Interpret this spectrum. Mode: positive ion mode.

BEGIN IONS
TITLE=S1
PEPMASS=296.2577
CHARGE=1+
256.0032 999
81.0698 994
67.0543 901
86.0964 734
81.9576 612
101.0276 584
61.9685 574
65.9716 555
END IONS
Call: Tentative composition C18H34NO2+. Observed at 9.6 min. Collision energy 40.

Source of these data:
Source: Homo sapiens
Instrument: Thermo Q Exactive HF-X Orbitrap
Run details: treatment: beta-glucan; material: monocytes (cultured cells); method: reversed phase C18, positive mode; sample source: Cultured cells; chromatography: Reversed phase; ACQUITY UPLC BEH C18 (100 x 2.1mm,1.7um)
Title: Lactate activates trained immunity by fueling the tricarboxylic acid cycle and regulating histone lactylation
Accession: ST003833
